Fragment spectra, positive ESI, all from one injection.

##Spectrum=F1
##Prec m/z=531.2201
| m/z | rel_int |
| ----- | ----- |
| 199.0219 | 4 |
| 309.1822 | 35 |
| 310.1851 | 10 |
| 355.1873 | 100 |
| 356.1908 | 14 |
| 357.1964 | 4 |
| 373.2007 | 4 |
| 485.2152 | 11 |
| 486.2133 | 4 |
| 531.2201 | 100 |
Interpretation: Precursor loses CH2O2 to 485.2152, C6H8O6 to 355.1873. C26H36NaO10+; most likely C26H36O10 as [M+Na]+. No structure assigned. (p = 0.90). RT 359 s.

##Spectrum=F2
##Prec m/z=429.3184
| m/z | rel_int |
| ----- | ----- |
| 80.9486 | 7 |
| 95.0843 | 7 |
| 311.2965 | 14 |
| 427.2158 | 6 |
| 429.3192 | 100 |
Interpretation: Best ion formula, uncertain: C24H45O6+. This scan alone may not settle the call. RT 473 s.

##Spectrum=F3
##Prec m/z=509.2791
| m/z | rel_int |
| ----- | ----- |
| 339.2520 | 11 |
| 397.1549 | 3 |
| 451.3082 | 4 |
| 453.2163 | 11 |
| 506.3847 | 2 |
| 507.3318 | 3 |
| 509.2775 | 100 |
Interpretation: Precursor loses C4H8 to 453.2163. Best ion formula, uncertain: C29H43NaO4P+. This ion alone may not settle the call. RT 494 s.

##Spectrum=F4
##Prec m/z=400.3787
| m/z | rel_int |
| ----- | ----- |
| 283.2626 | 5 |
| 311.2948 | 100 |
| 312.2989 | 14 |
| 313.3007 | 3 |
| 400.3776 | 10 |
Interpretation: Fragments: 311.2948 C20H39O2+, 283.2626 C18H35O2+. Best ion formula, uncertain: C24H50NO3+. (p = 0.86). RT 496 s.
Chance of each structure for C24H50NO3 [M]+: 2-hydroxyethyl-dimethyl-(2-octadecanoyloxyethyl)azanium, CCCCCCCCCCCCCCCCCC(=O)OCC[N+](C)(C)CCO 45% | something else 55%

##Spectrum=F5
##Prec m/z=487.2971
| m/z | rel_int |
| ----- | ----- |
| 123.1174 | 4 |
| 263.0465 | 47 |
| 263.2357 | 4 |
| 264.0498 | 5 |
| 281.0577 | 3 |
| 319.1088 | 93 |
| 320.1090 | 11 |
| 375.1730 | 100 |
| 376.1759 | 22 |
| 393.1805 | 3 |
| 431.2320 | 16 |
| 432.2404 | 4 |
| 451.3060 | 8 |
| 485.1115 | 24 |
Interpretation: Precursor loses C4H8 to 431.2320. Main product ions: 431.2320 C25H36O4P+, 375.1730 C21H28O4P+, 319.1088 C17H20O4P+, 263.0465 C13H12O4P+, 123.1174 C9H15+. Tentatively CC(C)(C)c1cc2c(c(C(C)(C)C)c1)OP(=O)(O)Oc1c(cc(C(C)(C)C)cc1C(C)(C)C)C2 (C29H43O4P, [M+H]+). (p = 0.52). RT 498 s.
Chance of each structure for C29H43O4P [M+H]+: CC(C)(C)c1cc2c(c(C(C)(C)C)c1)OP(=O)(O)Oc1c(cc(C(C)(C)C)cc1C(C)(C)C)C2 52% | CC(C)(C)c1ccc2c(C(C)(C)C)c1Cc1c(C(C)(C)C)ccc(c1C(C)(C)C)OP(=O)(O)O2 4% | COP1(=O)Oc2c(cc(C(C)(C)C)cc2C(C)(C)C)-c2cc(C(C)(C)C)cc(C(C)(C)C)c2O1 4% | CC(C)(C)c1cc2c(c(C(C)(C)C)c1)Cc1c(cc(C(C)(C)C)cc1C(C)(C)C)OP(=O)(O)O2 4% | something else 36%

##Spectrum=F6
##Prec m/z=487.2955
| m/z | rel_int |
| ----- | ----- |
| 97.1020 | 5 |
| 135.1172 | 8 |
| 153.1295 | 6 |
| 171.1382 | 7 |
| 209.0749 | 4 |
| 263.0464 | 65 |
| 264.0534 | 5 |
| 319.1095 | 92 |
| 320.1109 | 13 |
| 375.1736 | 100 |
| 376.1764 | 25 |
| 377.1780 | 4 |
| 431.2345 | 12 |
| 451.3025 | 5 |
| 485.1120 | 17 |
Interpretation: Assigned ions: 431.2345 C25H36O4P+, 375.1736 C21H28O4P+, 319.1095 C17H20O4P+, 263.0464 C13H12O4P+, 135.1172 C10H15+. Tentatively CC(C)(C)c1cc2c(c(C(C)(C)C)c1)OP(=O)(O)Oc1c(cc(C(C)(C)C)cc1C(C)(C)C)C2 (C29H43O4P, [M+H]+). Likely class: Organic phosphoric acids and derivatives. (p = 0.58). RT 499 s.
Chance of each structure for C29H43O4P [M+H]+: CC(C)(C)c1cc2c(c(C(C)(C)C)c1)OP(=O)(O)Oc1c(cc(C(C)(C)C)cc1C(C)(C)C)C2 58% | something else 42%

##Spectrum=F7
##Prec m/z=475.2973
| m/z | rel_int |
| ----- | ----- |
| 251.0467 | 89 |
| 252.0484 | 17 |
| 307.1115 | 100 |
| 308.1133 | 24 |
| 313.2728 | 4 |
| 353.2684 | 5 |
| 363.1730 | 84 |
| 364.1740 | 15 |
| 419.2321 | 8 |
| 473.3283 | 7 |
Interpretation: Assigned ions: 419.2321 C24H36O4P+, 363.1730 C20H28O4P+, 251.0467 C12H12O4P+. C28H44O4P+; most likely C28H43O4P as [M+H]+. No structure assigned. Likely class: Organic phosphoric acids and derivatives. (p = 0.90). RT 508 s.
Chance of each structure for C28H43O4P [M+H]+: bis(2,4-ditert-butylphenyl) hydrogen phosphate, CC(C)(C)c1ccc(OP(=O)(O)Oc2ccc(C(C)(C)C)cc2C(C)(C)C)c(C(C)(C)C)c1 30% | bis(2,6-ditert-butylphenyl) hydrogen phosphate, CC(C)(C)c1cccc(C(C)(C)C)c1OP(=O)(O)Oc1c(C(C)(C)C)cccc1C(C)(C)C 7% | CC(C)(C)CC(C)(C)c1ccc(OP(=O)(O)Oc2ccc(C(C)(C)CC(C)(C)C)cc2)cc1 4% | bis(3,5-ditert-butylphenyl) hydrogen phosphate, CC(C)(C)c1cc(OP(=O)(O)Oc2cc(C(C)(C)C)cc(C(C)(C)C)c2)cc(C(C)(C)C)c1 3% | something else 56%

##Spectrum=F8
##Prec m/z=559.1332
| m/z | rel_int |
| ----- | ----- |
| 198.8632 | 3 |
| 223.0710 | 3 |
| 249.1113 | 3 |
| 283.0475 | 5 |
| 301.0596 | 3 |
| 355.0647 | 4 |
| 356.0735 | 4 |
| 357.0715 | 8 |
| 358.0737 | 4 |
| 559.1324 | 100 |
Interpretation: Best ion formula, uncertain: C28H20N6NaO6+. (p = 0.50). RT 540 s.
Chance of each structure for C28H20N6O6 [M+Na]+: COc1ccc(-c2nc3c(n2Cc2cn(-c4ccc([N+](=O)[O-])cc4)nn2)C(=O)c2ccccc2C3=O)c(OC)c1 11% | something else 89%

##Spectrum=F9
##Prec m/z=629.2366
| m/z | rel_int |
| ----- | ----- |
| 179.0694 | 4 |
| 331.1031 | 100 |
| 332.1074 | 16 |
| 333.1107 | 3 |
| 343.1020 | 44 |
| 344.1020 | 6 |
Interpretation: Ranked ion formulas (unconfirmed): C36H37O10+ 0.25; C34H38NaO10+ 0.23. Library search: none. RT 566 s.

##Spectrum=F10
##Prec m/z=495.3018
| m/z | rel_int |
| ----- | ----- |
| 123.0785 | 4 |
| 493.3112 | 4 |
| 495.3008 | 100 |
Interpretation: Best ion formula, uncertain: C33H39N2O2+. This scan alone may not settle the call. RT 586 s.

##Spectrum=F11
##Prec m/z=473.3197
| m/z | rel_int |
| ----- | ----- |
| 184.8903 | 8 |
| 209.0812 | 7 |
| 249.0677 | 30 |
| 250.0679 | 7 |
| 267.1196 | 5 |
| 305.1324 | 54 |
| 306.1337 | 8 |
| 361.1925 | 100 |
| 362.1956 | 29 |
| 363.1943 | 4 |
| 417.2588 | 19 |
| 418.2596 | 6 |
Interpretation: Ranked ion formulas (unconfirmed): C28H45N2O2S+ 0.10. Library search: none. RT 588 s.

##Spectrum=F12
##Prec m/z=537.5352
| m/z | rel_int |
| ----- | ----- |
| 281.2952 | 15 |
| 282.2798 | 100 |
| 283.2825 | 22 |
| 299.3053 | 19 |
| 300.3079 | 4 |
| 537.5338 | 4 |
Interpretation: Main product ions: 299.3053 C18H39N2O+, 282.2798 C18H36NO+, 281.2952 C18H37N2+. [M+H]+ of C34H68N2O2; a weak lead is N-[2-(hexadecanoylamino)ethyl]hexadecanamide, CCCCCCCCCCCCCCCC(=O)NCCNC(=O)CCCCCCCCCCCCCCC or something close to it. Likely class: Fatty Acyls. (p = 0.68). RT 713 s.
Chance of each structure for C34H68N2O2 [M+H]+: N-[2-(hexadecanoylamino)ethyl]hexadecanamide, CCCCCCCCCCCCCCCC(=O)NCCNC(=O)CCCCCCCCCCCCCCC 68% | something else 32%

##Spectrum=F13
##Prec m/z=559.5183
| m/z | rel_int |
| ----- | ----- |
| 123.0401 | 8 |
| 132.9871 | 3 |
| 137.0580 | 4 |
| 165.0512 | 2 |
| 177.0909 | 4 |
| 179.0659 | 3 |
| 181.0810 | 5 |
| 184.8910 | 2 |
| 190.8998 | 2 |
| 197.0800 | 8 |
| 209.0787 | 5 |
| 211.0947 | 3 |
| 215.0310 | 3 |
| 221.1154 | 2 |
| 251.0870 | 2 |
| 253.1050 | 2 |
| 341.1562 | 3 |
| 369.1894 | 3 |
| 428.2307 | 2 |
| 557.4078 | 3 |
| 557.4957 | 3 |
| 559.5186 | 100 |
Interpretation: Best ion formula, uncertain: C34H68N2NaO2+. This ion alone may not settle the call. RT 729 s.

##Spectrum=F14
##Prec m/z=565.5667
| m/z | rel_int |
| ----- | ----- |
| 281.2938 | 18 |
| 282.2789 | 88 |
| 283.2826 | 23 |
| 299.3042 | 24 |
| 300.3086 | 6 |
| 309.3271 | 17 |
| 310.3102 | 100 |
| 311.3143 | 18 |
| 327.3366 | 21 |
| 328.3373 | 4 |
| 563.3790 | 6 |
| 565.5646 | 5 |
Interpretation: Assigned ions: 310.3102 C20H40NO+, 299.3042 C18H39N2O+, 282.2789 C18H36NO+. [M+H]+ of C36H72N2O2; a weak lead is N-[2-(hexadecanoylamino)ethyl]octadecanamide, CCCCCCCCCCCCCCCCCC(=O)NCCNC(=O)CCCCCCCCCCCCCCC or something close to it. (p = 0.58). RT 779 s.
Chance of each structure for C36H72N2O2 [M+H]+: N-[2-(hexadecanoylamino)ethyl]octadecanamide, CCCCCCCCCCCCCCCCCC(=O)NCCNC(=O)CCCCCCCCCCCCCCC 58% | something else 42%

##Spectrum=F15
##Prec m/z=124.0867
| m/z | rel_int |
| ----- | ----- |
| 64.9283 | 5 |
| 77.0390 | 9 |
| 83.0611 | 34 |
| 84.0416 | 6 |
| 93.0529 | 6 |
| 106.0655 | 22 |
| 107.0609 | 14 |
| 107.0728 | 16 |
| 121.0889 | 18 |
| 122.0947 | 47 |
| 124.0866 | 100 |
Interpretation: Precursor loses NH3 to 107.0609. Fragments: 107.0609 C6H7N2+, 83.0611 C4H7N2+. Best ion formula, uncertain: C6H10N3+. RT 789 s.

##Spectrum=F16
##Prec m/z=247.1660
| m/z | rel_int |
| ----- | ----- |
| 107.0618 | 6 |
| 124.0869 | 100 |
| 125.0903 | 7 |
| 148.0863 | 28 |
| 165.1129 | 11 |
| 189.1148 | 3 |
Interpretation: Main product ions: 165.1129 C8H13N4+, 148.0863 C8H10N3+, 124.0869 C6H10N3+. Best ion formula, uncertain: C12H19N6+. (p = 0.74). RT 790 s.

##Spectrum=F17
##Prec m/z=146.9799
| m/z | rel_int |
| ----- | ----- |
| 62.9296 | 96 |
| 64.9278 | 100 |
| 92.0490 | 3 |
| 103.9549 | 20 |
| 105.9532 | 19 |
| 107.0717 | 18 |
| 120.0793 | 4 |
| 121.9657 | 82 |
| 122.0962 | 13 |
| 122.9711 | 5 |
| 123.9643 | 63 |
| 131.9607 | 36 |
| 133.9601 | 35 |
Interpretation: Reads as inorganic or metal-containing ion. (p = 0.80). RT 791 s.

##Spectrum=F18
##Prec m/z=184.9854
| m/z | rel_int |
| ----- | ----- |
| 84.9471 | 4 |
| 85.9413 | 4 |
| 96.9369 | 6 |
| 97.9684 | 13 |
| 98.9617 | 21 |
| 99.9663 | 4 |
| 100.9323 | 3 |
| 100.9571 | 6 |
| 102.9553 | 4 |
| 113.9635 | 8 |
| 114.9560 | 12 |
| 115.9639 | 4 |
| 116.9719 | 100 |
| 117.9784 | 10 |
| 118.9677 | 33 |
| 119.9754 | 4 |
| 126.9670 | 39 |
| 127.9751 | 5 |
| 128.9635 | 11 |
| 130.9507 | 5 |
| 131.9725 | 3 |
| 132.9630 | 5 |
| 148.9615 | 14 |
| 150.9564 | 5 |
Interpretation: Reads as inorganic or metal-containing ion. (p = 0.80). RT 796 s.

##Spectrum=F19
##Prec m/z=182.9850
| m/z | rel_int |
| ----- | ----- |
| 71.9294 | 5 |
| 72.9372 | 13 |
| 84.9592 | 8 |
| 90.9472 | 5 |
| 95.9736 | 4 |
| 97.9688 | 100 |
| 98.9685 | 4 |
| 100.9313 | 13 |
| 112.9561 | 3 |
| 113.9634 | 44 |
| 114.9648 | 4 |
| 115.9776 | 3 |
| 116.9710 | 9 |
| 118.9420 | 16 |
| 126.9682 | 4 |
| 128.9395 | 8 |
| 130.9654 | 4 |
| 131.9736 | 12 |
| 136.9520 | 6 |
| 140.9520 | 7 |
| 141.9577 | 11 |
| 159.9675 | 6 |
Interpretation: Reads as inorganic or metal-containing ion. (p = 0.80). RT 809 s.

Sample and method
Organism: Homo sapiens
Instrument: maXis
Preparation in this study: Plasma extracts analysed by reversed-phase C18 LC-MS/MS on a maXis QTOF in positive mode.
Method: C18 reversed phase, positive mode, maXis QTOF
Material: blood plasma
Dataset: ONR - Human-Plasma - QTOF
Repository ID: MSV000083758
